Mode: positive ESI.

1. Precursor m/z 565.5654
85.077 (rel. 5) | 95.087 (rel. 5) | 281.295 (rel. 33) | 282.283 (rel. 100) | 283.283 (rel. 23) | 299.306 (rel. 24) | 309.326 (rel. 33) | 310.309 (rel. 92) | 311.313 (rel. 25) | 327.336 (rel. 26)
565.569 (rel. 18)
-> Tentative composition C36H73N2O2+. This spectrum alone may not be enough to confirm it. Observed at 7.0 min.

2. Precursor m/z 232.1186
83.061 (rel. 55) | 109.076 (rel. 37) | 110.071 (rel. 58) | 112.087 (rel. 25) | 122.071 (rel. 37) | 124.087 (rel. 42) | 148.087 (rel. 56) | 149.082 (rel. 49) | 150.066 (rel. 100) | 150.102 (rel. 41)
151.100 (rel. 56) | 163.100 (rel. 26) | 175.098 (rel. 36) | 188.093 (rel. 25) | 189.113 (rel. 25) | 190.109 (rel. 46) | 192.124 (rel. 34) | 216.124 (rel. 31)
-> Losses from the precursor: C2H2O to 190.109, HNCO to 189.113. Fragments with one fitting formula: 150.102 C8H12N3+, 124.087 C6H10N3+, 122.071 C6H8N3+, 112.087 C5H10N3+, 110.071 C5H8N3+, 109.076 C6H9N2+, 83.061 C4H7N2+. Often a marker: 110.071 (histidine immonium); isomers are possible. Observed at 7.3 min.

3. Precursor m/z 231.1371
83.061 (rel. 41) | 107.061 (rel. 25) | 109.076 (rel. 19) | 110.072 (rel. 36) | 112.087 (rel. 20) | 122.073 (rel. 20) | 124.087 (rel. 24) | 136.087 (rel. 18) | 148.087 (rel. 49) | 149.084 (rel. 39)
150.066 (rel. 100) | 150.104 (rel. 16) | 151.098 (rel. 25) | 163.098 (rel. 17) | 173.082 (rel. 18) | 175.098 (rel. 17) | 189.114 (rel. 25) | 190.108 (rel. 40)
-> Fragments with one fitting formula: 136.087 C7H10N3+, 124.087 C6H10N3+, 112.087 C5H10N3+, 110.072 C5H8N3+, 109.076 C6H9N2+, 83.061 C4H7N2+. Often a marker: 110.072 (histidine immonium); isomers are possible. Observed at 7.3 min.

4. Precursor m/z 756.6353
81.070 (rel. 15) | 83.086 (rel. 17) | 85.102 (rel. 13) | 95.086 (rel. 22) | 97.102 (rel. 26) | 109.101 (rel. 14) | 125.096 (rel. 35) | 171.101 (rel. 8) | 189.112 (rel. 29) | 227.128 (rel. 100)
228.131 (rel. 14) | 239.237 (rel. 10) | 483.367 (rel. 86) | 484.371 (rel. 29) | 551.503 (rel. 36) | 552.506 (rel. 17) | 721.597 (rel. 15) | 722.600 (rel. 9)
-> Tentative composition C44H86NO8+. Observed at 7.3 min.
Peaks:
  81.070 C6H9+
  83.086 C6H11+
  85.102 C6H13+
  95.086 C7H11+
  97.102 C7H13+
  109.101 C8H13+
  125.096 C8H13O+
  171.101 C9H15O3+
  189.112 C9H17O4+
  227.128 C12H19O4+
  239.237 C16H31O+
  483.367 C28H51O6+
  551.503 C35H67O4+
  721.597 C44H81O7+

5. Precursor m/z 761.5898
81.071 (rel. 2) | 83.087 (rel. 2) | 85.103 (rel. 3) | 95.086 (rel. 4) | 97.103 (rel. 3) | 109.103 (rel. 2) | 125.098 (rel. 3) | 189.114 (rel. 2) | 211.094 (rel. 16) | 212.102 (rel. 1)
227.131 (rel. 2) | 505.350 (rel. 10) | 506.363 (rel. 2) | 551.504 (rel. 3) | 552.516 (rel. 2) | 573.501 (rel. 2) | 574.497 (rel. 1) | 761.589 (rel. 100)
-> Tentative composition C44H82NaO8+. Observed at 7.3 min.
Peaks:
  83.087 C6H11+
  95.086 C7H11+
  211.094 C9H16NaO4+
  505.350 C28H50NaO6+
  761.589 C44H82NaO8+ (precursor)

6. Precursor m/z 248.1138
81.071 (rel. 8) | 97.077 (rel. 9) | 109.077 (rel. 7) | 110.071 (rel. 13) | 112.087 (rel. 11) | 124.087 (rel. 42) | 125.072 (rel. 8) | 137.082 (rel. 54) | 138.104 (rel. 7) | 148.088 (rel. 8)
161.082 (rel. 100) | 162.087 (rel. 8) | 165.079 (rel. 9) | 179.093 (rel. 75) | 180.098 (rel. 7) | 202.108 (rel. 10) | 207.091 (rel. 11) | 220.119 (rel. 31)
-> Tentative composition C11H14N5O2+. Observed at 7.4 min.
Peaks:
  81.071 C6H9+
  110.071 C5H8N3+
  112.087 C5H10N3+
  124.087 C6H10N3+
  125.072 C6H9N2O+
  137.082 C6H9N4+
  161.082 C8H9N4+
  179.093 C8H11N4O+
  202.108 C10H12N5+
  220.119 C10H14N5O+

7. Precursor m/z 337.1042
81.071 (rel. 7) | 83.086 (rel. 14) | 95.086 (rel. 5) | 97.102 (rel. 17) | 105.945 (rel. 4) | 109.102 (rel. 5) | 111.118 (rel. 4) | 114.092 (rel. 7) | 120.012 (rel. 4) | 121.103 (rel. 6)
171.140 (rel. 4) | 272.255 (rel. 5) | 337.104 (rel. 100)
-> Tentative composition C18H18NaO5+. Observed at 7.4 min.
Peaks:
  81.071 C6H9+
  83.086 C6H11+
  95.086 C7H11+
  97.102 C7H13+
  109.102 C8H13+
  121.103 C9H13+
  337.104 C18H18NaO5+ (precursor)

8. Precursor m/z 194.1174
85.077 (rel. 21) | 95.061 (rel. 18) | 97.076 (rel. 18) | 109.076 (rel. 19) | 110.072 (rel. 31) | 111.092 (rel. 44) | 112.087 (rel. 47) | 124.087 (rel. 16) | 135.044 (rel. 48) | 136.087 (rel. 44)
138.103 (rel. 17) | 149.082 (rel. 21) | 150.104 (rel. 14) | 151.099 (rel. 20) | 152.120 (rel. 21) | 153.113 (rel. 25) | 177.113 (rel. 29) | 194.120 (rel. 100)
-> Losses from the precursor: C3H9N to 135.044. Fragments with one fitting formula: 138.103 C7H12N3+, 136.087 C7H10N3+, 124.087 C6H10N3+, 85.077 C4H9N2+. Observed at 7.4 min.

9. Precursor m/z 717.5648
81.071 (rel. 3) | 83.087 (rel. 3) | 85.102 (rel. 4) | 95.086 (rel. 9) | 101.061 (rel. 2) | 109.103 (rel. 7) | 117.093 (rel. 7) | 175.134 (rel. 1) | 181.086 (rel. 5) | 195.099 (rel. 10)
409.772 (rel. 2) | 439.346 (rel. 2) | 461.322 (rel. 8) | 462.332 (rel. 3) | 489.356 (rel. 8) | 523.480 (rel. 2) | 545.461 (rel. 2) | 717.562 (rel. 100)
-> Fragments with one fitting formula: 95.086 C7H11+. Observed at 7.5 min.

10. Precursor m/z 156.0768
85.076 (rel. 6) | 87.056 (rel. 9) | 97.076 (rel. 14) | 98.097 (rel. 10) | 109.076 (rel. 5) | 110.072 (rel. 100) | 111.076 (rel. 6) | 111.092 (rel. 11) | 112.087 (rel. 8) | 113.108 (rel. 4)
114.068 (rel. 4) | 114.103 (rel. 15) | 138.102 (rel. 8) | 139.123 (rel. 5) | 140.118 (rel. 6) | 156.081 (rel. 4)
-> [M+H]+ of C6H9N3O2; best candidate, uncertain: histidine, NC(Cc1c[nH]cn1)C(=O)O. Observed at 7.6 min.
Peaks:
  85.076 C4H9N2+
  87.056 C3H7N2O+
  97.076 C5H9N2+
  110.072 C5H8N3+
  112.087 C5H10N3+
Candidates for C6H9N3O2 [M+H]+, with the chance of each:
  0.54 histidine, NC(Cc1c[nH]cn1)C(=O)O
  0.46 not listed

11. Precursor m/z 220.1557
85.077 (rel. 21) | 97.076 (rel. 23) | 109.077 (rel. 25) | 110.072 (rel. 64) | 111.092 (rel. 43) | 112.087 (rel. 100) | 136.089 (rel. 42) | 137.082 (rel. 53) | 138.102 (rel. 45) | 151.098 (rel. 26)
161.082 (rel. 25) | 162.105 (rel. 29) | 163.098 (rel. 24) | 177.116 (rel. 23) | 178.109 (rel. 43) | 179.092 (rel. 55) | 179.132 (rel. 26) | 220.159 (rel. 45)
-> Tentative composition C11H18N5+. Observed at 7.6 min.
Peaks:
  85.077 C4H9N2+
  97.076 C5H9N2+
  110.072 C5H8N3+
  111.092 C6H11N2+
  112.087 C5H10N3+
  137.082 C6H9N4+
  138.102 C7H12N3+
  151.098 C7H11N4+
  161.082 C8H9N4+
  163.098 C8H11N4+
  178.109 C8H12N5+
  220.159 C11H18N5+ (precursor)

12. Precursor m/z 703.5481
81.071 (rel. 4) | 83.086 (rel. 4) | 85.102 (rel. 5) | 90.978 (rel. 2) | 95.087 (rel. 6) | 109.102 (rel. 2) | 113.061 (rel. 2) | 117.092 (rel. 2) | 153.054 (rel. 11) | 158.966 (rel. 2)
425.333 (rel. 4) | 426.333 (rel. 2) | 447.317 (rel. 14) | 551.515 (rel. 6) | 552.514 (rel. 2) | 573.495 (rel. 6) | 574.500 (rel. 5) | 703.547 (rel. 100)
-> Fragments with one fitting formula: 117.092 C6H13O2+, 113.061 C6H9O2+, 83.086 C6H11+, 81.071 C6H9+. Observed at 7.6 min.

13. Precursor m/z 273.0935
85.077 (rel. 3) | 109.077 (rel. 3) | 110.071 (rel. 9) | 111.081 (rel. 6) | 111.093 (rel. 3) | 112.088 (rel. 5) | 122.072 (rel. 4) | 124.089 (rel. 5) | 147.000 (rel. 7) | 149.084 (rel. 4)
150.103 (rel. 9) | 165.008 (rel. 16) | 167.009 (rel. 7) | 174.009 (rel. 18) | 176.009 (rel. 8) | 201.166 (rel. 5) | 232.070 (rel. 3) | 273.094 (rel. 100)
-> Fragments with one fitting formula: 111.081 C7H11O+. Observed at 7.6 min.

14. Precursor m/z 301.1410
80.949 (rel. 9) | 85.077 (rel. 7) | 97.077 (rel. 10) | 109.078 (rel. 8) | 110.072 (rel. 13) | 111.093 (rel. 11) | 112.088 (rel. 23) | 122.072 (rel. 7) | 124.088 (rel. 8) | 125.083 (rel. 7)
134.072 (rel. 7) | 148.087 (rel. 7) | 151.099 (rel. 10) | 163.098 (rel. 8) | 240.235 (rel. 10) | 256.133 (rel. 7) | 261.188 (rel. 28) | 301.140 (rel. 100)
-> Fragments with one fitting formula: 148.087 C8H10N3+, 124.088 C6H10N3+, 85.077 C4H9N2+. Observed at 7.6 min.

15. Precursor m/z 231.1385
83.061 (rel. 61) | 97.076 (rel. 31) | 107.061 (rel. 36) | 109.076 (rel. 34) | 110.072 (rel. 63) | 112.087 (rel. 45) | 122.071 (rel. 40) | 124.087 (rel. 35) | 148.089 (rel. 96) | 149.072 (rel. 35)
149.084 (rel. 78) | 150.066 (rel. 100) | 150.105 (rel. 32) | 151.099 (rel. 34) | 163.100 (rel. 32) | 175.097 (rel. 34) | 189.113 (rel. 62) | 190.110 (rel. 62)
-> Fragments with one fitting formula: 124.087 C6H10N3+, 112.087 C5H10N3+, 110.072 C5H8N3+, 109.076 C6H9N2+, 97.076 C5H9N2+, 83.061 C4H7N2+. Often a marker: 110.072 (histidine immonium); isomers are possible. Observed at 7.7 min.

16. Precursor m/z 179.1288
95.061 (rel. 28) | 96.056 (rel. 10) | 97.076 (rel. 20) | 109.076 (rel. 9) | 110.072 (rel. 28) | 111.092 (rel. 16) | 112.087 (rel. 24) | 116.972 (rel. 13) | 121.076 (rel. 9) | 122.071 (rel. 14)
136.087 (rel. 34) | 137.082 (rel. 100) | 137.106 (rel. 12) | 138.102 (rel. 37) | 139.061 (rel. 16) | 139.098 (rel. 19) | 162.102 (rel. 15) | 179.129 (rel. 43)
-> The ion is C9H15N4+. This scan alone may not settle the call. Observed at 7.7 min.
Peaks:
  95.061 C5H7N2+
  96.056 C4H6N3+
  97.076 C5H9N2+
  109.076 C6H9N2+
  110.072 C5H8N3+
  111.092 C6H11N2+
  112.087 C5H10N3+
  121.076 C7H9N2+
  122.071 C6H8N3+
  136.087 C7H10N3+
  137.082 C6H9N4+
  138.102 C7H12N3+
  139.098 C6H11N4+
  162.102 C9H12N3+
  179.129 C9H15N4+ (precursor)

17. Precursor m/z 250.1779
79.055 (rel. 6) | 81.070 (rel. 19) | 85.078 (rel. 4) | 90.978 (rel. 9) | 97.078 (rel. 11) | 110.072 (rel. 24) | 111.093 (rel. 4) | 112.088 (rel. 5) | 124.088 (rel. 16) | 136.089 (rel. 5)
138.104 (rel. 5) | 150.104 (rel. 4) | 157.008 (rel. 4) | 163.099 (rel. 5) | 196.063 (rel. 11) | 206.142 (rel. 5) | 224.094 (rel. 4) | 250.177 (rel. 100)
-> Fragments with one fitting formula: 81.070 C6H9+. Observed at 7.7 min.

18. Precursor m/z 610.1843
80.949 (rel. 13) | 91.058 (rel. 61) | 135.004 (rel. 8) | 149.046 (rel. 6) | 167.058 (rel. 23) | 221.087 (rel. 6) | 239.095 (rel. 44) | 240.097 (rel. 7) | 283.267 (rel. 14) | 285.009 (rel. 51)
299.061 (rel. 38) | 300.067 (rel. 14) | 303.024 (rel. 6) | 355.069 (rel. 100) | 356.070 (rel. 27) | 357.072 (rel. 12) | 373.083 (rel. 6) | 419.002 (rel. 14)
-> Likely siloxane background ion. Observed at 7.7 min.

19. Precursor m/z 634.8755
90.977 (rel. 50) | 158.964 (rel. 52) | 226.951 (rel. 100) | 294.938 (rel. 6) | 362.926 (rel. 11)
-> Likely inorganic or metal-containing ion. Observed at 7.8 min.

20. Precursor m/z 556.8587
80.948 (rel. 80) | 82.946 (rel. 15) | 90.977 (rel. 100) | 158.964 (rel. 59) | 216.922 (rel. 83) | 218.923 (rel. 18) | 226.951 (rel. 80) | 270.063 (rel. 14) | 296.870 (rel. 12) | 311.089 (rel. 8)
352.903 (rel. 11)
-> Likely inorganic or metal-containing ion. Observed at 7.8 min.

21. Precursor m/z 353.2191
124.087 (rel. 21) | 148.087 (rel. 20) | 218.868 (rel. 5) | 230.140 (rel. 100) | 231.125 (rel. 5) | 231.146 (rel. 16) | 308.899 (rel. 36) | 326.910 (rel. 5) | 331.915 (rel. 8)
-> Probably not a sample metabolite as such: magnesium adduct ion, MgC13H35N3O4S+. Observed at 7.8 min.

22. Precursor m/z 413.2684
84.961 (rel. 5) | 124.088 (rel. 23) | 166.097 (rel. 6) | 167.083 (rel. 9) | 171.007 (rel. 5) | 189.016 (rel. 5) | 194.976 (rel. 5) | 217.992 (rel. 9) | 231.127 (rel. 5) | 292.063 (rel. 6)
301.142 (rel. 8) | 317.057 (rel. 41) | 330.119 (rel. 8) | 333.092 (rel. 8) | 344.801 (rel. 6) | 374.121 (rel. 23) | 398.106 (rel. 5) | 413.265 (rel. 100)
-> Fragments with one fitting formula: 167.083 C8H11N2O2+, 166.097 C8H12N3O+. Observed at 7.9 min.

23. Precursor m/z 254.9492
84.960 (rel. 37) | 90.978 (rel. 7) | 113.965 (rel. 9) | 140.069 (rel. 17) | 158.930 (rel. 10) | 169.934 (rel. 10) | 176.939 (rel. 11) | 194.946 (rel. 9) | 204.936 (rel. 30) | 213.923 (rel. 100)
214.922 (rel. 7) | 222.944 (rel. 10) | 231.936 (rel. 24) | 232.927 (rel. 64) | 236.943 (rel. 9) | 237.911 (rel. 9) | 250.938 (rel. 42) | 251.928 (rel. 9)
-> Likely inorganic or metal-containing ion. Observed at 8.1 min.

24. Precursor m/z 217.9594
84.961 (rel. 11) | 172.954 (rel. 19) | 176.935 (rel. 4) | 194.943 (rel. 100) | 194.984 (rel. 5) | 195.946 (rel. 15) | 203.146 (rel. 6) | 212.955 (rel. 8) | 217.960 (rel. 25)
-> Likely inorganic or metal-containing ion. Observed at 8.2 min.

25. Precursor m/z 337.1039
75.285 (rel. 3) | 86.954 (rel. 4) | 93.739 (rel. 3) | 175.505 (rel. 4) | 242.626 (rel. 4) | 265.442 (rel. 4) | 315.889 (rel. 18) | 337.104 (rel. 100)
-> The ion is C18H18NaO5+. This ion alone may not settle the call. Observed at 8.2 min.

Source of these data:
Mass spectrometer: Q Exactive
Run type: blank
Dataset: MS Human Habitat Group 4
